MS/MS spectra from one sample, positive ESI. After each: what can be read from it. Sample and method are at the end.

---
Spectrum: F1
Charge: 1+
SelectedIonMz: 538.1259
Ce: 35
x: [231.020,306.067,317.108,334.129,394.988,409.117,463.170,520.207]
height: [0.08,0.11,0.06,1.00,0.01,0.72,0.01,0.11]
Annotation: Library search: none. Formula candidates: C27H25NO9P+ (score 0.32, explains 83%). Retention 1401 s.

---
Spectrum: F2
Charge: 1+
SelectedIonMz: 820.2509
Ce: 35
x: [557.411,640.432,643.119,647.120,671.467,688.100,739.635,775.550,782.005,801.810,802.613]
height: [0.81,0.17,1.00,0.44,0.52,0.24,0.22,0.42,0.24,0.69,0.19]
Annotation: Ion formula probably C34H46NO22+. A better scan would help confirm this. Much of the strong signal is not assigned to this ion. Retention 1541 s.

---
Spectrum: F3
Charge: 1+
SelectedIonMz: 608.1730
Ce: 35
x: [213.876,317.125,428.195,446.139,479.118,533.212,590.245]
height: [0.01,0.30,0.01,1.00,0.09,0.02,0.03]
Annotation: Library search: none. Formula candidates: C29H31NNaO12+ (score 0.21, explains 82%). Retention 1529 s.

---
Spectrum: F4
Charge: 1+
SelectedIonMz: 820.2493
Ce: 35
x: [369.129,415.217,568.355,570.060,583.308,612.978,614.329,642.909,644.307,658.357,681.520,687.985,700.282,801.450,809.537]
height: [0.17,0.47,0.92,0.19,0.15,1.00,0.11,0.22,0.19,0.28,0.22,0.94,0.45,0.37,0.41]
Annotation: Ion formula probably C34H46NO22+. A better scan would help confirm this. Much of the strong signal is not assigned to this ion. Retention 1537 s.

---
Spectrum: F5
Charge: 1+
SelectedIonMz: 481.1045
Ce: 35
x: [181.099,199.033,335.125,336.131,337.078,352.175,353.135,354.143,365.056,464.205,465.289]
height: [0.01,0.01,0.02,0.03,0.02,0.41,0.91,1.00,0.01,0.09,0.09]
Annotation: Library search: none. Formula candidates: C19H26KN2O8S+ (score 0.19, explains 85%). Retention 1451 s.

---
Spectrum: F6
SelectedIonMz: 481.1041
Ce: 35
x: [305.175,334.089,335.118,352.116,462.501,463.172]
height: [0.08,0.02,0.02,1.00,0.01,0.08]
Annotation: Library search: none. Formula candidates: C19H26KN2O8S+ (score 0.23, explains 81%). The spectrum may be mixed. Retention 1546 s.

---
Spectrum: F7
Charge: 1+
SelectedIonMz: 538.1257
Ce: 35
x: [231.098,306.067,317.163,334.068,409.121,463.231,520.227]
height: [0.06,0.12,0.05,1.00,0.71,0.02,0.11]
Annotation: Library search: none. Formula candidates: C27H25NO9P+ (score 0.26, explains 85%); C29H25KNO7+ (score 0.13, explains 85%). Retention 1471 s.

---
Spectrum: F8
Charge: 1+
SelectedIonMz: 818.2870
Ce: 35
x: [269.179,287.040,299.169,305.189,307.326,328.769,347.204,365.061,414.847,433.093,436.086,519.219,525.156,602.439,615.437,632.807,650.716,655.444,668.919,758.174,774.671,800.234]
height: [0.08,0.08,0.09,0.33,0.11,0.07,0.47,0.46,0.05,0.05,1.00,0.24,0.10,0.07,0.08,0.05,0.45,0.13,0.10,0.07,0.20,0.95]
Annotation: Ion formula probably C39H48NO18+. Retention 1470 s.

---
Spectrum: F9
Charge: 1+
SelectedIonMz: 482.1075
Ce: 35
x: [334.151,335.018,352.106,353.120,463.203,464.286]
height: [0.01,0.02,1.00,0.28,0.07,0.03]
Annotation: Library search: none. Formula candidates: C16H24N3O12S+ (score 0.69, explains 80%). If C16H24N3O12S+: peaks explained: 353.120 C12H21N2O10+, 352.106 C13H22NO8S+. Retention 1477 s.

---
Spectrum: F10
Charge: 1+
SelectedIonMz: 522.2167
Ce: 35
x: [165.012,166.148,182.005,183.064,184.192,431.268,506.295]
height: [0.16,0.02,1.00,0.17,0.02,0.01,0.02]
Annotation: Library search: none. No formula scored well. Retention 1435 s.

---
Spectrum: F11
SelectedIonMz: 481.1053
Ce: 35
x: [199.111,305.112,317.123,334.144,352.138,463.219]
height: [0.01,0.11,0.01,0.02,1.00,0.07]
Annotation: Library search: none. Formula candidates: C16H25N4O9S2+ (score 0.36, explains 86%). The spectrum may be mixed. Retention 1544 s.

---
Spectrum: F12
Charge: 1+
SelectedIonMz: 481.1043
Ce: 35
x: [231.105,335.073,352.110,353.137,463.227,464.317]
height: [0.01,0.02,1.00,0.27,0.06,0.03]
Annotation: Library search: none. Formula candidates: C22H22N2NaO7S+ (score 0.30, explains 81%). Retention 1443 s.

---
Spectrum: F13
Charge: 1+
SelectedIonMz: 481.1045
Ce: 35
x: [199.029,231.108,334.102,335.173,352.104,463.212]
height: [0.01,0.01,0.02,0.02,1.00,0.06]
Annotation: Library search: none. Formula candidates: C19H26KN2O8S+ (score 0.17, explains 86%). Retention 1485 s.

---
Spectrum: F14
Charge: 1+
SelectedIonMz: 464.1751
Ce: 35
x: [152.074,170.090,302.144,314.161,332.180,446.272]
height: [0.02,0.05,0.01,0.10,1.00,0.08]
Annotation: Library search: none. No formula scored well. Retention 1408 s.

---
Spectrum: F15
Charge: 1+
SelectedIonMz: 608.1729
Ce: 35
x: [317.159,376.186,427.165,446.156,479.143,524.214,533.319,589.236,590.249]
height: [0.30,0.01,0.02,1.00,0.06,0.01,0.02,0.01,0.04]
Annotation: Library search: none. Formula candidates: C26H30N3O14+ (score 0.13, explains 73%). Retention 1531 s.

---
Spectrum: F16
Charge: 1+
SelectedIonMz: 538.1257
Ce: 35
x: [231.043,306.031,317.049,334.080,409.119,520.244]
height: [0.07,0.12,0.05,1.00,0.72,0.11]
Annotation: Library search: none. Formula candidates: C32H21NNaO6+ (score 0.08, explains 89%). Retention 1435 s.

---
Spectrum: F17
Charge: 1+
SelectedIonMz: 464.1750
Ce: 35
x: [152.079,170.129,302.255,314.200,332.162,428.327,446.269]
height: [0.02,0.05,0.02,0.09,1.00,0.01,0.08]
assignment: [null,"C8H16N3O+",null,null,"C20H20N4O+•",null,null]
Annotation: Tentatively Berzosertib, CNCc1ccc(-c2cc(-c3nc(-c4ccc(S(=O)(=O)C(C)C)cc4)cnc3N)on2)cc1 (C24H25N5O3S, [M+H]+). (p = 0.56). Retention 1412 s.
Structure candidates for C24H25N5O3S [M+H]+, most likely first: 0.56 Berzosertib, CNCc1ccc(-c2cc(-c3nc(-c4ccc(S(=O)(=O)C(C)C)cc4)cnc3N)on2)cc1; 0.44 none of these

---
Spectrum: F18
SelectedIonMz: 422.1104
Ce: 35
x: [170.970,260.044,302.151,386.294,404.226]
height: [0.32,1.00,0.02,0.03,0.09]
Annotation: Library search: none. Formula candidates: C18H21N3O7P+ (score 0.44, explains 78%). Retention 1424 s.

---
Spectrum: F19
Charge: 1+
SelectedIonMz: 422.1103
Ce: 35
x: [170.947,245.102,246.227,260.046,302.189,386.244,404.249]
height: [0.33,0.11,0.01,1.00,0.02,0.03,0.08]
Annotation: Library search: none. No formula scored well. Retention 1535 s.

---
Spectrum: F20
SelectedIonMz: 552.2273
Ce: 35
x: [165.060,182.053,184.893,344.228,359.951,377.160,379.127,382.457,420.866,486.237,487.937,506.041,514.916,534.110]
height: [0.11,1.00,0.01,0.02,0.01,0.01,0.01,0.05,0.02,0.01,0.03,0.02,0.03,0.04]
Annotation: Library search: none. Formula candidates: C31H33F3N3OS+ (score 0.41, explains 58%). The spectrum may be mixed. Retention 1424 s.

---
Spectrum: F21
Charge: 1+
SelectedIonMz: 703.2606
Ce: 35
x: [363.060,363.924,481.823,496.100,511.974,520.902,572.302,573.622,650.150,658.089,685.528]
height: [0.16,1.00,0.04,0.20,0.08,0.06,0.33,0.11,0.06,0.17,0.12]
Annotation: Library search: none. No formula scored well. Retention 1375 s.

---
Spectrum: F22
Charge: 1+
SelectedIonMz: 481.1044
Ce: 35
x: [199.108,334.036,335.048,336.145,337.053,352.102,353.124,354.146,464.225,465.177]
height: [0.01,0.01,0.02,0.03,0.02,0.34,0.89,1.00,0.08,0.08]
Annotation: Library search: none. Formula candidates: C22H22N2NaO7S+ (score 0.30, explains 85%). Retention 1553 s.

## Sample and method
Listed for the study as a whole: Petroselinum crispum, blank sample
Instrument: LTQ-FT (Thermo Fisher Scientific)
This injection: treatment: cultivation shelf grown; tissue: root; organism: Petroselinum crispum
Project: LC-MS analysis of parsley
Accession: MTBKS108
